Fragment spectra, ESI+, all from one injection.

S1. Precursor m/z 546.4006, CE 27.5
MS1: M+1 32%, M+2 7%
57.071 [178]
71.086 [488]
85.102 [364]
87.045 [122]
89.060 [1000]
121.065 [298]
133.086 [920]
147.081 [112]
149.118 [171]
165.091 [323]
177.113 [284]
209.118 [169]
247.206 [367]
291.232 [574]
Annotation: [M+NH4]+ of C29H52O8; a weak lead is CCCCCCCCCc1ccc(OCCOCCOCCOCCOCCOCCOCCO)cc1 or something close to it. Likely class: Benzene and substituted derivatives. RT = 138 s.
Peak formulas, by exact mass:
57.071 C4H9+
71.086 C5H11+
85.102 C6H13+
87.045 C4H7O2+
121.065 C8H9O+
147.081 C10H11O+
149.118 C7H17O3+
165.091 C10H13O2+
209.118 C12H17O3+
247.206 C17H27O+
291.232 C19H31O2+
Structure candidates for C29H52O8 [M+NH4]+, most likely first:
CCCCCCCCCc1ccc(OCCOCCOCCOCCOCCOCCOCCO)cc1 (22%)
CCCCCCC(C)(C)c1ccc(OCCOCCOCCOCCOCCOCCOCCO)cc1 (18%)
something else (60%)

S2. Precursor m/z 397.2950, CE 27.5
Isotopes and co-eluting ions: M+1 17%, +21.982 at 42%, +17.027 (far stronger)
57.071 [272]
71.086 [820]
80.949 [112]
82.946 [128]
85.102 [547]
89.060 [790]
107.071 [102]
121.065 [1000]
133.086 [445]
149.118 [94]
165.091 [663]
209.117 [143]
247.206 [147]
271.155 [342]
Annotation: [M+H]+ of C23H40O5; a weak lead is nonoxynol 4, CCCCCCCCCc1ccc(OCCOCCOCCOCCO)cc1 or something close to it. RT = 148 s.
Peak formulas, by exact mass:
57.071 C4H9+
71.086 C5H11+
85.102 C6H13+
107.071 C4H11O3+
121.065 C8H9O+
149.118 C7H17O3+
165.091 C10H13O2+
209.117 C12H17O3+
247.206 C17H27O+
271.155 C14H23O5+
Structure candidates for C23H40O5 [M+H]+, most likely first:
CCCCCCC(C)(C)c1ccc(OCCOCCOCCOCCO)cc1 (17%)
nonoxynol 4, CCCCCCCCCc1ccc(OCCOCCOCCOCCO)cc1 (15%)
something else (68%)

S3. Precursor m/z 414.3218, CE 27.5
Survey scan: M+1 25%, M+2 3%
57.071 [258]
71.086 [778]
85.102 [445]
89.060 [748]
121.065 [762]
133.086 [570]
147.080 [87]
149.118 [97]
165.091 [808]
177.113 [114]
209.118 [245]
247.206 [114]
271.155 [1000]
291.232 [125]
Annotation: [M+NH4]+ of C23H40O5; a weak lead is nonoxynol 4, CCCCCCCCCc1ccc(OCCOCCOCCOCCO)cc1 or something close to it. RT = 149 s.
Peak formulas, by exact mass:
57.071 C4H9+
71.086 C5H11+
85.102 C6H13+
121.065 C8H9O+
147.080 C10H11O+
149.118 C7H17O3+
165.091 C10H13O2+
209.118 C12H17O3+
271.155 C14H23O5+
Structure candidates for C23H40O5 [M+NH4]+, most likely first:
CCCCCCC(C)(C)c1ccc(OCCOCCOCCOCCO)cc1 (30%)
nonoxynol 4, CCCCCCCCCc1ccc(OCCOCCOCCOCCO)cc1 (15%)
something else (55%)

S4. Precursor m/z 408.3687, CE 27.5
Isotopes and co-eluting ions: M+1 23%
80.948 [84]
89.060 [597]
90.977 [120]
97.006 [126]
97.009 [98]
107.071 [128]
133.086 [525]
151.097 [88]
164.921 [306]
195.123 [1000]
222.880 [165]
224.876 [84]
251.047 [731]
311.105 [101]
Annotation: Ion formula probably C22H50NO5+. RT = 149 s.
Peak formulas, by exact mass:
107.071 C4H11O3+
151.097 C6H15O4+
195.123 C8H19O5+
Structure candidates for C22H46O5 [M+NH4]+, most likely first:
2-[2-[2-(2-tetradecoxyethoxy)ethoxy]ethoxy]ethanol, CCCCCCCCCCCCCCOCCOCCOCCOCCO (39%)
CCCCCCCCCCCCC(C)OCCOCCOCCOCCO (in silico) (3%)
something else (58%)

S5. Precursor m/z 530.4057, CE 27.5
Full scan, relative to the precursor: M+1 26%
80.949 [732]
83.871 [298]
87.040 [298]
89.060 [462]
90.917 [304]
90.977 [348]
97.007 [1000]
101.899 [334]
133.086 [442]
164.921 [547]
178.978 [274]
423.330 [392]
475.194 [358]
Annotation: Ion formula probably C29H56NO7+. This spectrum alone may not be enough to confirm it. Some main peaks are unassigned, so the spectrum may be mixed. RT = 143 s

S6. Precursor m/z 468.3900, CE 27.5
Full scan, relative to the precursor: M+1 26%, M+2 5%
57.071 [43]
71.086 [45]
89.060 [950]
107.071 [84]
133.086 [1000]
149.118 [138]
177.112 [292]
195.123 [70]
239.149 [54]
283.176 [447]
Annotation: Ion C24H54NO7+, likely [M+NH4]+ of C24H50O7; structure open. RT = 136 s.
Peak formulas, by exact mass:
57.071 C4H9+
71.086 C5H11+
107.071 C4H11O3+
149.118 C7H17O3+
195.123 C8H19O5+
239.149 C10H23O6+
283.176 C12H27O7+
Structure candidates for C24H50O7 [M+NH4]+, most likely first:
Hexaethylene glycol monododecyl ether, CCCCCCCCCCCCOCCOCCOCCOCCOCCOCCO (19%)
something else (81%)

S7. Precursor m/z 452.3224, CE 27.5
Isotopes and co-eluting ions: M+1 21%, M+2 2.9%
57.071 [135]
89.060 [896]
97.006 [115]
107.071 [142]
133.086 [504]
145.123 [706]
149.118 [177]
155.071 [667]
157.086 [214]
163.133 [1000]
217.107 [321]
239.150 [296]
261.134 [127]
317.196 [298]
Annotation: [M+NH4]+ of C22H42O8, probably Bis[2-(2-butoxyethoxy)ethyl] hexandioate, CCCCOCCOCCOC(=O)CCCCC(=O)OCCOCCOCCCC. RT = 142 s.
Peak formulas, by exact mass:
57.071 C4H9+ (piece *CCCC)
89.060 C4H9O2+
107.071 C4H11O3+
133.086 C6H13O3+
145.123 C8H17O2+ (piece *CCOCCOCCCC)
149.118 C7H17O3+
155.071 C8H11O3+
157.086 C8H13O3+
163.133 C8H19O3+ (piece *OCCOCCOCCCC)
217.107 C10H17O5+
239.150 C10H23O6+
Structure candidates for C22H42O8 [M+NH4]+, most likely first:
Bis[2-(2-butoxyethoxy)ethyl] hexandioate, CCCCOCCOCCOC(=O)CCCCC(=O)OCCOCCOCCCC (71%)
something else (29%)

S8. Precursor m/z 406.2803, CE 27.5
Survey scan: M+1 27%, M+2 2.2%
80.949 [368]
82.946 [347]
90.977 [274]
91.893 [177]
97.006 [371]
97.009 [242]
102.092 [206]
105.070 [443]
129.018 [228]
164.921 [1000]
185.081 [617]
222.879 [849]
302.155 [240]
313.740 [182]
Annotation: Ion formula probably C20H40NO7+. Some main peaks are unassigned, so the spectrum may be mixed. RT = 147 s

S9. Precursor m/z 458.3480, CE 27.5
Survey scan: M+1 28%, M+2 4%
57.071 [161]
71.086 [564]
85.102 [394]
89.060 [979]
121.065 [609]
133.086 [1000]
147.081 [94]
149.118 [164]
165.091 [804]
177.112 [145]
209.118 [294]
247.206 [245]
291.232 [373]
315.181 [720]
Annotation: [M+NH4]+ of C25H44O6; a weak lead is CCCCCCCCCc1ccc(OCCOCCOCCOCCOCCO)cc1 or something close to it. Likely class: Benzene and substituted derivatives. RT = 143 s.
Peak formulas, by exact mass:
57.071 C4H9+
71.086 C5H11+
85.102 C6H13+
121.065 C8H9O+
147.081 C10H11O+
149.118 C7H17O3+
165.091 C10H13O2+
209.118 C12H17O3+
247.206 C17H27O+
315.181 C16H27O6+
Structure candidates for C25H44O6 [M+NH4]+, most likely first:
CCCCCCC(C)(C)c1ccc(OCCOCCOCCOCCOCCO)cc1 (28%)
CCCCCCCCCc1ccc(OCCOCCOCCOCCOCCO)cc1 (14%)
something else (58%)

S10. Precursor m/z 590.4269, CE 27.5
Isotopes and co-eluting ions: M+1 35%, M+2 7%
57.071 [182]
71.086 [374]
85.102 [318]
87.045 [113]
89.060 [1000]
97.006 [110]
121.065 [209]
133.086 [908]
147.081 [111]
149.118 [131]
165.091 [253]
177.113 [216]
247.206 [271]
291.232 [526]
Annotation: [M+NH4]+ of C31H56O9; a weak lead is CCCCCCCCCc1ccc(OCCOCCOCCOCCOCCOCCOCCOCCO)cc1 or something close to it. Likely class: Phenol ethers. RT = 136 s.
Peak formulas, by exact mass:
57.071 C4H9+
71.086 C5H11+
85.102 C6H13+
87.045 C4H7O2+
121.065 C8H9O+
147.081 C10H11O+
149.118 C7H17O3+
165.091 C10H13O2+
247.206 C17H27O+
291.232 C19H31O2+
Structure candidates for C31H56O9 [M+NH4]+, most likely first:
CCCCCCCCCc1ccc(OCCOCCOCCOCCOCCOCCOCCOCCO)cc1 (42%)
CCCCCCC(C)(C)c1ccc(OCCOCCOCCOCCOCCOCCOCCOCCO)cc1 (7%)
CCC(C)CCC(CC)c1ccc(OCCOCCOCCOCCOCCOCCOCCOCCO)cc1 (3%)
something else (48%)

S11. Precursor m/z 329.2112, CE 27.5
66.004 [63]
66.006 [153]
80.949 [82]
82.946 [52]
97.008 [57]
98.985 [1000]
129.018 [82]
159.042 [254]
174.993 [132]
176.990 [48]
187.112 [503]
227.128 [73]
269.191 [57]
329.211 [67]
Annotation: Ion formula probably C21H29O3+. This scan alone may not settle the call. Some main peaks are unassigned, so the spectrum may be mixed. The spectrum may be mixed. RT = 134 s

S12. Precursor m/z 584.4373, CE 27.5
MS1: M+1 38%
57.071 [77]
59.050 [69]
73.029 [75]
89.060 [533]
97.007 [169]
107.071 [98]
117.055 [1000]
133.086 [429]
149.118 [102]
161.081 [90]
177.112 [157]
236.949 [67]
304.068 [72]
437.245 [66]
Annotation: [M+NH4]+ of C29H58O10; a weak lead is CCCCCCCCCCCCOCCOCCOCCOCCOCCOCCOCCOCC(=O)OC or something close to it. Likely class: Carboxylic acids and derivatives. RT = 148 s.
Peak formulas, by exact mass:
57.071 C4H9+
59.050 C3H7O+
73.029 C3H5O2+
89.060 C4H9O2+
107.071 C4H11O3+
117.055 C5H9O3+
133.086 C6H13O3+
149.118 C7H17O3+
161.081 C7H13O4+
177.112 C8H17O4+
Structure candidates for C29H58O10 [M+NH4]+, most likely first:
CCCCCCCCCCCCOCCOCCOCCOCCOCCOCCOCCOCC(=O)OC (65%)
CCCCCCCCCCCCOCCOCCOCCOCCOCCOCCOCCOCCC(=O)O (3%)
CCCCCCCCCCOCCOCCOCCOCCOCCOCCOCCOCCC(=O)OCC (3%)
something else (29%)

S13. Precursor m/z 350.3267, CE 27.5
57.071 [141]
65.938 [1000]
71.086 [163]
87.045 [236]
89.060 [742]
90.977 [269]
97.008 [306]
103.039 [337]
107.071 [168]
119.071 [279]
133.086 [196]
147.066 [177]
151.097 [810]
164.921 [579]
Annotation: Composition C19H44NO4+; not identified further. The spectrum may be mixed. RT = 140 s.
Peak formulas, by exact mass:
57.071 C4H9+
71.086 C5H11+
87.045 C4H7O2+
103.039 C4H7O3+
107.071 C4H11O3+
119.071 C5H11O3+
151.097 C6H15O4+

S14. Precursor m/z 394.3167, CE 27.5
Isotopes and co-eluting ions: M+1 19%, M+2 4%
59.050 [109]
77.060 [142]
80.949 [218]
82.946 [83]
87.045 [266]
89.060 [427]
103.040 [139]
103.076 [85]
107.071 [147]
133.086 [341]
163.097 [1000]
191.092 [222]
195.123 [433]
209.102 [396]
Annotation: Ion C20H44NO6+, likely [M+NH4]+ of C20H40O6; structure open. RT = 136 s.
Peak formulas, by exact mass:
59.050 C3H7O+
77.060 C3H9O2+
87.045 C4H7O2+
89.060 C4H9O2+
103.040 C4H7O3+
103.076 C5H11O2+
107.071 C4H11O3+
133.086 C6H13O3+
163.097 C7H15O4+
191.092 C8H15O5+
195.123 C8H19O5+
209.102 C8H17O6+
Structure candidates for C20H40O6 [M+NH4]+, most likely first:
2-[2-[2-(2-dodecoxyethoxy)ethoxy]ethoxy]acetic acid, CCCCCCCCCCCCOCCOCCOCCOCC(=O)O (11%)
CCCCCCCCCCCCOC(=O)COCCOCCOCCO (in silico) (9%)
something else (80%)

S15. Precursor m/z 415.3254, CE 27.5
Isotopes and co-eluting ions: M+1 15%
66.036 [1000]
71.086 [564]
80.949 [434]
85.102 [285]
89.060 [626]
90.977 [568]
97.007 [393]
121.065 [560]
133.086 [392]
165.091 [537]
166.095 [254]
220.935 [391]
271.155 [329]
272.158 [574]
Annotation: Ion formula probably C23H44NO5+. What was isolated is the M+1 isotope of that ion. RT = 142 s

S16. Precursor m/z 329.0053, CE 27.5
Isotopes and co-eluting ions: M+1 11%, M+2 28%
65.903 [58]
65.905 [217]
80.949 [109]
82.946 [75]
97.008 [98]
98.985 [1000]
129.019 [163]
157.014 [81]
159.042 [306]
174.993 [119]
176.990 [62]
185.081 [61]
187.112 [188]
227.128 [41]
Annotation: Ion formula probably C9H19Cl3O4P+. What was isolated is the M+2 isotope of that ion. RT = 137 s

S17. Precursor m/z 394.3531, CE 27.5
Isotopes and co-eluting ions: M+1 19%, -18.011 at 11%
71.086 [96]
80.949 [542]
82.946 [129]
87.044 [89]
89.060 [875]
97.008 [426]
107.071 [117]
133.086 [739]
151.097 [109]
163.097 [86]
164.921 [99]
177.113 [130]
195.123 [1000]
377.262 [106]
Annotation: Ion C21H48NO5+, likely [M+NH4]+ of C21H44O5; structure open. RT = 150 s.
Peak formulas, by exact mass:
71.086 C5H11+
87.044 C4H7O2+
107.071 C4H11O3+
151.097 C6H15O4+
163.097 C7H15O4+
195.123 C8H19O5+
Structure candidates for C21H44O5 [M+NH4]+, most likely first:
2-[2-[2-(2-tridecoxyethoxy)ethoxy]ethoxy]ethanol, CCCCCCCCCCCCCOCCOCCOCCOCCO (23%)
CCCCCCCCCCCC(C)OCCOCCOCCOCCO (in silico) (4%)
something else (73%)

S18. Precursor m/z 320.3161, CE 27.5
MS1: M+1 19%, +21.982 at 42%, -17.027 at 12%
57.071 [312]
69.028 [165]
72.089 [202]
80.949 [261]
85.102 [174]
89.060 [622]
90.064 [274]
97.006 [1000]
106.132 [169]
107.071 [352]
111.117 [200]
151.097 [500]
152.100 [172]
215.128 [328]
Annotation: Ion formula probably C18H42NO3+. This scan alone may not settle the call. Some main peaks are unassigned, so the spectrum may be mixed. RT = 148 s

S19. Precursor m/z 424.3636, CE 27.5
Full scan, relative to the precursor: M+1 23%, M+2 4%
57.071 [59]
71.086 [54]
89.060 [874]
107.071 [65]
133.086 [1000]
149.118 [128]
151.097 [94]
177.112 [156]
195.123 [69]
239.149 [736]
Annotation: [M+NH4]+ of C22H46O6; probably Laureth-5, CCCCCCCCCCCCOCCOCCOCCOCCOCCO or a near isomer. Likely class: Organooxygen compounds. RT = 141 s.
Peak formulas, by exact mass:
57.071 C4H9+
71.086 C5H11+
107.071 C4H11O3+
149.118 C7H17O3+
151.097 C6H15O4+
195.123 C8H19O5+
239.149 C10H23O6+
Structure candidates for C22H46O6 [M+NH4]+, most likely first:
Laureth-5, CCCCCCCCCCCCOCCOCCOCCOCCOCCO (48%)
CCCCCCCCCCC(C)OCCOCCOCCOCCOCCO (17%)
CCCCCCCCCC(CC)OCCOCCOCCOCCOCCO (9%)
CCCCCCCC(CCCC)OCCOCCOCCOCCOCCO (4%)
something else (22%)

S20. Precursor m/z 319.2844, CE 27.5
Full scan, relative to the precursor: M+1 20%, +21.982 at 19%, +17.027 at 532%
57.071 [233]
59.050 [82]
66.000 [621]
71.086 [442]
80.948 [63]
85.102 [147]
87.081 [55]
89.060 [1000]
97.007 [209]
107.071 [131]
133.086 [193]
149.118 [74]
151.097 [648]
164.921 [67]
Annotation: Ion C18H39O4+, likely [M+H]+ of C18H38O4; structure open. Likely class: Organooxygen compounds. RT = 147 s.
Peak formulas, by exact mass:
57.071 C4H9+
59.050 C3H7O+
71.086 C5H11+
85.102 C6H13+
87.081 C5H11O+
107.071 C4H11O3+
149.118 C7H17O3+
151.097 C6H15O4+
Structure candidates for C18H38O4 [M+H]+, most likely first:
Triethylene Glycol Monododecyl Ether, CCCCCCCCCCCCOCCOCCOCCO (30%)
something else (70%)

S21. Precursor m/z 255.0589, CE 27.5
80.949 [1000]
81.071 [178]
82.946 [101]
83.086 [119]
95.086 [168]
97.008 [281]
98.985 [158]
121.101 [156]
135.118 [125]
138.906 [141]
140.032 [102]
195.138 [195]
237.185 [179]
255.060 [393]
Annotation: Formula: undetermined. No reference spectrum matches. RT = 138 s

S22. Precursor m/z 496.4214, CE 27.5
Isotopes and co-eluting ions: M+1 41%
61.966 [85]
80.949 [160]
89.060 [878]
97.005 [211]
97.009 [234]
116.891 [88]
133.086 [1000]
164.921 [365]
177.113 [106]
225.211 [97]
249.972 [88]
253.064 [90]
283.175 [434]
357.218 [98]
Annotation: Ion C26H58NO7+, likely [M+NH4]+ of C26H54O7; structure open. This scan alone may not settle the call. RT = 135 s.
Peak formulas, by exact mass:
283.175 C12H27O7+
Structure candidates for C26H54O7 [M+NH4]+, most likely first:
3,6,9,12,15,18-Hexaoxadotriacontan-1-ol, CCCCCCCCCCCCCCOCCOCCOCCOCCOCCOCCO (28%)
CCCCCCCCCCCCC(C)OCCOCCOCCOCCOCCOCCO (in silico) (5%)
something else (67%)

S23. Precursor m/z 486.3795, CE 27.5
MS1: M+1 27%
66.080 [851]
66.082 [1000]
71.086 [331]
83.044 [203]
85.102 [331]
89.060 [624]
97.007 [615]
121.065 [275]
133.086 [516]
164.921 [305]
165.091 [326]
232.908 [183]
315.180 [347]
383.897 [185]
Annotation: Ion formula probably C27H52NO6+. This scan alone may not settle the call. Some main peaks are unassigned, so the spectrum may be mixed. RT = 139 s

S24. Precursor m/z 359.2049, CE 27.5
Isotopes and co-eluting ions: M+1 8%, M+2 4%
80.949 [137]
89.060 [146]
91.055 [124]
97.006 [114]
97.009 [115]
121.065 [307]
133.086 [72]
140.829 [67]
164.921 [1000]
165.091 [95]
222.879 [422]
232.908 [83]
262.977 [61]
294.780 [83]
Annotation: Composition C21H28NO4+; not identified further. What was isolated is the M+1 isotope of that ion. RT = 143 s

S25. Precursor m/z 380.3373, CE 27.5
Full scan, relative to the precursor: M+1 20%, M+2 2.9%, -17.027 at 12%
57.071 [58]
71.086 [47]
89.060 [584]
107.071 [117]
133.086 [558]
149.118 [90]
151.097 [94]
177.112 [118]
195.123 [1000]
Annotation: [M+NH4]+ of C20H42O5; a weak lead is 3,6,9,12-Tetraoxatetracosan-1-ol, CCCCCCCCCCCCOCCOCCOCCOCCO or something close to it. Likely class: Organooxygen compounds. RT = 146 s.
Peak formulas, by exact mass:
57.071 C4H9+
71.086 C5H11+
107.071 C4H11O3+
149.118 C7H17O3+
151.097 C6H15O4+
195.123 C8H19O5+
Structure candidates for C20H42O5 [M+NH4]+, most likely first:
3,6,9,12-Tetraoxatetracosan-1-ol, CCCCCCCCCCCCOCCOCCOCCOCCO (69%)
2-[2-[2-(2-dodecan-2-yloxyethoxy)ethoxy]ethoxy]ethanol, CCCCCCCCCCC(C)OCCOCCOCCOCCO (9%)
2-[2-[2-(2-dodecan-3-yloxyethoxy)ethoxy]ethoxy]ethanol, CCCCCCCCCC(CC)OCCOCCOCCOCCO (6%)
something else (16%)

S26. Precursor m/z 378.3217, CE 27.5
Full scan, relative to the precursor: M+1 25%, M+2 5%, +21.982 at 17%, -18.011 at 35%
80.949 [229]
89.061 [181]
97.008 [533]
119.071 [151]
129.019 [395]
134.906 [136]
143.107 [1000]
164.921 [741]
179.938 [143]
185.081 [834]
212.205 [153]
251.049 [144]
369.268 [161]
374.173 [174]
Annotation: [M+NH4]+ of C20H40O5; best candidate, uncertain: 2-[2-(2-octoxyethoxy)ethoxy]ethyl hexanoate, CCCCCCCCOCCOCCOCCOC(=O)CCCCC. RT = 135 s

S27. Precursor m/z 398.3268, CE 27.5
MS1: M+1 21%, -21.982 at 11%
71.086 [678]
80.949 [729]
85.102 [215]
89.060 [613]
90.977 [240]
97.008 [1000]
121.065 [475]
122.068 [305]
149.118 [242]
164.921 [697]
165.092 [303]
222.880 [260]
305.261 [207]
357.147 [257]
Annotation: Ion C23H44NO4+, likely [M+NH4]+ of C23H40O4; structure open. Some main peaks are unassigned, so the spectrum may be mixed. RT = 145 s

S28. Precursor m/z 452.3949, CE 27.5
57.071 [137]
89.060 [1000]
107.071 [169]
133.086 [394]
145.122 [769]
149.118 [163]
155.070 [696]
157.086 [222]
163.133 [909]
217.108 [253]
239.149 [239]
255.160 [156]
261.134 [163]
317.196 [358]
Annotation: Ion C24H54NO6+, likely [M+NH4]+ of C24H50O6; structure open. The spectrum may be mixed. RT = 135 s.
Peak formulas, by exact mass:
57.071 C4H9+
107.071 C4H11O3+
145.122 C8H17O2+
149.118 C7H17O3+
155.070 C8H11O3+
157.086 C8H13O3+
163.133 C8H19O3+
239.149 C10H23O6+
Structure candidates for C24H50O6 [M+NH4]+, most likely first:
CCCCCCCCCCCCCCOCCOCCOCCOCCOCCO (19%)
CCCCCCCCCCOCCOCCOCCOCCOCCOCCCC (9%)
something else (72%)

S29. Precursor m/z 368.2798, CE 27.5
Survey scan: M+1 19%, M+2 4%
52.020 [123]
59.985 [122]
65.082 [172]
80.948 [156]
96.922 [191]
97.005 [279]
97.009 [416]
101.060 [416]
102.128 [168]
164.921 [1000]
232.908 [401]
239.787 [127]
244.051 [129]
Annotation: Ion formula probably C21H38NO4+. This scan alone may not settle the call. Some main peaks are unassigned, so the spectrum may be mixed. RT = 149 s

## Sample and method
Organism or sample type: Homo sapiens
Acquired on: Thermo Q Exactive Orbitrap
Preparation in this study: 8 spheroids per sample; 3-phase extraction (hexane, ethyl acetate, ACN, aqueous) with SPLASH internal standards; reversed-phase C18 LC, Q Exactive Orbitrap, positive mode, dd-MS2.
Material: Adipocyte spheroids
Method: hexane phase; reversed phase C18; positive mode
Strain: TERT-hWA
Extract: hexane phase
Time: day 12
Treatment: adipogenic differentiation cocktail
Project: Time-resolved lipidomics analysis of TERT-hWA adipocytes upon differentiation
